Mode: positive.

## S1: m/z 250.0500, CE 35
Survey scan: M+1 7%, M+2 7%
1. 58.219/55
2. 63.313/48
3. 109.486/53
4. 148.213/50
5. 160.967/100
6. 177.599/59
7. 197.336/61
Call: Composition C7H17KNO4S+; not identified further. Another ion of the same compound would help confirm this. Much of the strong signal is not assigned to this ion. tR 16.0 min.

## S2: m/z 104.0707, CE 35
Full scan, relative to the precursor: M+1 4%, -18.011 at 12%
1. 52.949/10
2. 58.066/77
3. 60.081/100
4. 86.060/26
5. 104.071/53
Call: Likely formula C4H9NO2 ([M+H]+, ion C4H10NO2+). tR 15.0 min.
Candidates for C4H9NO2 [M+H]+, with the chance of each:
  N-Ethylglycine, CCNCC(=O)O: 0.17
  not listed: 0.83
Peaks:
  104.071 = precursor
  86.060 = C4H8NO+ (H2O lost)
  60.081 = C3H10N+ (CO2 lost)
  58.066 = C3H8N+ (CH2O2 lost)

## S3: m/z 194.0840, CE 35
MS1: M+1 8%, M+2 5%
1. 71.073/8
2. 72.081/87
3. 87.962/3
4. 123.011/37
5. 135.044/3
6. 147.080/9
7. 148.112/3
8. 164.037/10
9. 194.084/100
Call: Ion formula probably C7H16NO3S+. tR 14.9 min.
Peaks:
  194.084 = precursor
  164.037 = C5H10NO3S+ (C2H6 lost)
  123.011 = C3H7O3S+ (C4H9N lost)
  72.081 = C4H10N+

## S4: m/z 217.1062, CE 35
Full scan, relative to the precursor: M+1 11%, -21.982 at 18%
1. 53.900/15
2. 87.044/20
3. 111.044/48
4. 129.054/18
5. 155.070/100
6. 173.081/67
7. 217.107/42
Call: [M+H]+ of C10H16O5; best candidate, uncertain: Lactone G (AA-DEG), O=C1CCCCC(=O)OCCOCCO1. This scan alone may not settle the call. tR 16.0 min.
Candidates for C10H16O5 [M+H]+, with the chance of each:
  Lactone G (AA-DEG), O=C1CCCCC(=O)OCCOCCO1: 0.58
  not listed: 0.42
Peaks:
  217.107 = precursor
  173.081 = C8H13O4+ (C2H4O lost)
  155.070 = C8H11O3+ (C2H6O2 lost)
  129.054 = C6H9O3+ (C4H8O2 lost)
  111.044 = C6H7O2+
  87.044 = C4H7O2+

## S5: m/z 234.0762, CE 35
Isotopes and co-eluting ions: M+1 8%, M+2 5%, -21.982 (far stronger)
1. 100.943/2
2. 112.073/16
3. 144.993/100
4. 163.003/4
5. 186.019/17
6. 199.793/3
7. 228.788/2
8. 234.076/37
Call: [M+Na]+ of C7H17NO4S; best candidate, uncertain: C[N+](C)(CCO)CCCS(=O)(=O)[O-]. tR 15.7 min.
Candidates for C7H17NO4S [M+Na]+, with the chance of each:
  C[N+](C)(CCO)CCCS(=O)(=O)[O-]: 0.53
  not listed: 0.47
Peaks:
  234.076 = precursor
  144.993 = C3H6NaO3S+ (C4H11NO lost)
  112.073 = C4H11NNaO+

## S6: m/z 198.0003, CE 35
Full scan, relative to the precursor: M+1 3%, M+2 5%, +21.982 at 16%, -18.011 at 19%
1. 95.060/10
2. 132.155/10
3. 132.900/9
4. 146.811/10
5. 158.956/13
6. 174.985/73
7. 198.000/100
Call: Reads as inorganic or metal-containing ion. tR 16.0 min.

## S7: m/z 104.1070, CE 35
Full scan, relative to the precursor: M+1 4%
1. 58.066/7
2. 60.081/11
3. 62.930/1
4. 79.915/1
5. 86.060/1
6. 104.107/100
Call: Tentatively Choline, C[N+](C)(C)CCO or a related isomer (C5H14NO, [M]+). tR 14.6 min.
Candidates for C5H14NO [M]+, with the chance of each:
  Choline, C[N+](C)(C)CCO: 0.46
  not listed: 0.54
Peaks:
  104.107 = precursor
  60.081 = C3H10N+ (C2H4O lost)
  58.066 = C3H8N+ (C2H6O lost)

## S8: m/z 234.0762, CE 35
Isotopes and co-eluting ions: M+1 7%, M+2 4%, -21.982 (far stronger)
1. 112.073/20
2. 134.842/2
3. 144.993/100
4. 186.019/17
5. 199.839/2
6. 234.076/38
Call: [M+Na]+ of C7H17NO4S; best candidate, uncertain: C[N+](C)(CCO)CCCS(=O)(=O)[O-]. Class: Organic sulfonic acids and derivatives. tR 14.9 min.
Candidates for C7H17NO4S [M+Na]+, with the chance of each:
  C[N+](C)(CCO)CCCS(=O)(=O)[O-]: 0.52
  not listed: 0.48
Peaks:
  234.076 = precursor
  144.993 = C3H6NaO3S+ (C4H11NO lost)
  112.073 = C4H11NNaO+

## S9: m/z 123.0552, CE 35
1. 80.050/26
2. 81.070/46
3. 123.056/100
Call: Ion formula probably C6H7N2O+. The spectrum may be mixed. tR 14.7 min.

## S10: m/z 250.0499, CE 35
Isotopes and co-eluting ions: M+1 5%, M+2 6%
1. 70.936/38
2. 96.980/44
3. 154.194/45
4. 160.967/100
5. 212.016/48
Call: Reads as inorganic or metal-containing ion. tR 14.8 min.

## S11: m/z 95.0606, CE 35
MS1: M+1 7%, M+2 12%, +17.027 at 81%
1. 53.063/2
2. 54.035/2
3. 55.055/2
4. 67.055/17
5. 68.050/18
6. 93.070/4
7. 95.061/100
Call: Likely formula C5H6N2 ([M+H]+, ion C5H7N2+). tR 15.9 min.

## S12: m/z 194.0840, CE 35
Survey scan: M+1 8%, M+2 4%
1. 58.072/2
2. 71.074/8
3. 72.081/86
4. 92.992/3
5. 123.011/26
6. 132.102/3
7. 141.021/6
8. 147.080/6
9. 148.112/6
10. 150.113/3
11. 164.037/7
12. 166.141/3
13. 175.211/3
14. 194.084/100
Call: Ion formula probably C7H16NO3S+. tR 15.7 min.
Peaks:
  194.084 = precursor
  164.037 = C5H10NO3S+ (C2H6 lost)
  123.011 = C3H7O3S+ (C4H9N lost)
  72.081 = C4H10N+

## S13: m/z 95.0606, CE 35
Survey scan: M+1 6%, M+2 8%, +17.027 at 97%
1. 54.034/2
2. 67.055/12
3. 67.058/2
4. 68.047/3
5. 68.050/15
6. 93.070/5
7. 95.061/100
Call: Likely formula C5H6N2 ([M+H]+, ion C5H7N2+). tR 14.9 min.

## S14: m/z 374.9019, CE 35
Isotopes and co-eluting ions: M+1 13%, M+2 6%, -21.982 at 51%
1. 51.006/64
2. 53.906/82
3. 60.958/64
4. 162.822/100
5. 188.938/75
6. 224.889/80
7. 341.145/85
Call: Reads as inorganic or metal-containing ion. tR 15.8 min.

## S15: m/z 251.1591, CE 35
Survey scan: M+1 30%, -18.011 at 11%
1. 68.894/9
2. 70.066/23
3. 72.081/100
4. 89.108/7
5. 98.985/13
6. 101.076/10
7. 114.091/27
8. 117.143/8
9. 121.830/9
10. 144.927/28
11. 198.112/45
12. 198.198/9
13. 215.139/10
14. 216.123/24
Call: Neutral losses: H2O + NH3 to 216.123, 2 H2O to 215.139. By mass alone: 89.108 C4H13N2+, 72.081 C4H10N+, 70.066 C4H8N+. No formula scored well. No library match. tR 14.6 min.

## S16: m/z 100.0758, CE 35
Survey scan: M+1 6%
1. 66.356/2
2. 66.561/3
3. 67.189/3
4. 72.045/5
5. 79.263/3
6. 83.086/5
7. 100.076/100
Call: Composition C5H10NO+; not identified further. This scan alone may not settle the call. tR 15.0 min.

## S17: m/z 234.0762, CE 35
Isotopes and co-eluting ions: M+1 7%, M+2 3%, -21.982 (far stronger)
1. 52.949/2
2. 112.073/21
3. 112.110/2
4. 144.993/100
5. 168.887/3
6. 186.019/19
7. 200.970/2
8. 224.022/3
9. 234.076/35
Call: [M+Na]+ of C7H17NO4S; best candidate, uncertain: C[N+](C)(CCO)CCCS(=O)(=O)[O-]. tR 14.5 min.
Candidates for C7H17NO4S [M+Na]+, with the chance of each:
  C[N+](C)(CCO)CCCS(=O)(=O)[O-]: 0.52
  not listed: 0.48
Peaks:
  234.076 = precursor
  144.993 = C3H6NaO3S+ (C4H11NO lost)
  112.073 = C4H11NNaO+

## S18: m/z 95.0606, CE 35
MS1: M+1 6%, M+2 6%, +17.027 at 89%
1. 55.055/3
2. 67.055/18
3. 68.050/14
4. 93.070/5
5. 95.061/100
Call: Likely formula C5H6N2 ([M+H]+, ion C5H7N2+). tR 15.3 min.

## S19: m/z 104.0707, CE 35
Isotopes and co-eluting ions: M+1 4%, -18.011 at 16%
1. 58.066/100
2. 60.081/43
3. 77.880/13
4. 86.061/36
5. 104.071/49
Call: Likely formula C4H9NO2 ([M+H]+, ion C4H10NO2+). tR 15.8 min.
Peaks:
  104.071 = precursor
  86.061 = C4H8NO+ (H2O lost)
  60.081 = C3H10N+ (CO2 lost)
  58.066 = C3H8N+ (CH2O2 lost)

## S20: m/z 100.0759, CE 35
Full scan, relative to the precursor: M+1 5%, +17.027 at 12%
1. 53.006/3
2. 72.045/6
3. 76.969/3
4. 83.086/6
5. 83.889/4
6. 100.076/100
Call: Composition C5H10NO+; not identified further. This scan alone may not settle the call. tR 15.7 min.

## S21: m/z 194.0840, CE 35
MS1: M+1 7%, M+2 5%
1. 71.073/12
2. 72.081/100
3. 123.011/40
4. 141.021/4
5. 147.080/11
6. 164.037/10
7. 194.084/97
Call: Ion formula probably C7H16NO3S+. tR 15.3 min.
Peaks:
  194.084 = precursor
  164.037 = C5H10NO3S+ (C2H6 lost)
  123.011 = C3H7O3S+ (C4H9N lost)
  72.081 = C4H10N+

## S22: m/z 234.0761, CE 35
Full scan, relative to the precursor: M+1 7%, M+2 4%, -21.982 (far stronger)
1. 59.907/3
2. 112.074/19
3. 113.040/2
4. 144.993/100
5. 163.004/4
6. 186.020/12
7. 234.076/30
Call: [M+Na]+ of C7H17NO4S; best candidate, uncertain: C[N+](C)(CCO)CCCS(=O)(=O)[O-]. tR 15.3 min.
Candidates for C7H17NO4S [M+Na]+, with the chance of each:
  C[N+](C)(CCO)CCCS(=O)(=O)[O-]: 0.53
  not listed: 0.47
Peaks:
  234.076 = precursor
  163.004 = C3H8NaO4S+ (C4H9N lost)
  144.993 = C3H6NaO3S+ (C4H11NO lost)
  112.074 = C4H11NNaO+

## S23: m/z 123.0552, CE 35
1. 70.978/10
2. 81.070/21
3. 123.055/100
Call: Composition C6H7N2O+; not identified further. This scan alone may not settle the call. The spectrum may be mixed. tR 15.5 min.

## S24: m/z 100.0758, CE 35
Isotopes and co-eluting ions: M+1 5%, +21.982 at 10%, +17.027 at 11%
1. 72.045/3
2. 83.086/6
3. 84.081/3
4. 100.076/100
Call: Ion formula probably C5H10NO+. tR 14.5 min.

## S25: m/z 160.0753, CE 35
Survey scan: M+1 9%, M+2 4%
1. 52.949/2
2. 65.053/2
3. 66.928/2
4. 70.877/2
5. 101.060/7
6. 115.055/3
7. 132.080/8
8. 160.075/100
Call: Composition C10H10NO+; not identified further. This scan alone may not settle the call. tR 15.4 min.

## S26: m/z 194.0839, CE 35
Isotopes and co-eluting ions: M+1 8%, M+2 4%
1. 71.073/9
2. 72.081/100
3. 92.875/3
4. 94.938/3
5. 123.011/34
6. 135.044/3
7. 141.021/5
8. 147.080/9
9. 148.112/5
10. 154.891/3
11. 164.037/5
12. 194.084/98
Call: Ion formula probably C7H16NO3S+. tR 14.5 min.
Peaks:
  194.084 = precursor
  164.037 = C5H10NO3S+ (C2H6 lost)
  123.011 = C3H7O3S+ (C4H9N lost)
  72.081 = C4H10N+

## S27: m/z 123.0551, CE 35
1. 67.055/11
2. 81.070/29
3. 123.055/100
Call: Composition C6H7N2O+; not identified further. This scan alone may not settle the call. The spectrum may be mixed. tR 15.9 min.

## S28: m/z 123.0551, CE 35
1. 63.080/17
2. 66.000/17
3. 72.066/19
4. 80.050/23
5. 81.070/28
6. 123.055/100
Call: Ion formula probably C6H7N2O+. The spectrum may be mixed. tR 15.1 min.

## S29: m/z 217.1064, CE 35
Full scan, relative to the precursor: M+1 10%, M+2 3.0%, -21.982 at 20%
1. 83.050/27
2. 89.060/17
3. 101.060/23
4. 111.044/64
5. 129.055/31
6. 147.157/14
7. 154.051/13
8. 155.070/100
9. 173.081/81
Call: Tentatively Lactone G (AA-DEG), O=C1CCCCC(=O)OCCOCCO1 or a related isomer (C10H16O5, [M+H]+). tR 15.5 min.
Candidates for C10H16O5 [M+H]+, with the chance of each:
  Lactone G (AA-DEG), O=C1CCCCC(=O)OCCOCCO1: 0.30
  not listed: 0.70
Peaks:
  173.081 = C8H13O4+ (C2H4O lost)
  155.070 = C8H11O3+ (C2H6O2 lost)
  129.055 = C6H9O3+ (C4H8O2 lost)
  111.044 = C6H7O2+
  101.060 = C5H9O2+
  89.060 = C4H9O2+
  83.050 = C5H7O+

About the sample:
Organism or sample type: Mus musculus
Acquired on: Thermo Q Exactive Orbitrap
Genotype: wild type
Method: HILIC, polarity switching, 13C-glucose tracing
Material: placenta
Run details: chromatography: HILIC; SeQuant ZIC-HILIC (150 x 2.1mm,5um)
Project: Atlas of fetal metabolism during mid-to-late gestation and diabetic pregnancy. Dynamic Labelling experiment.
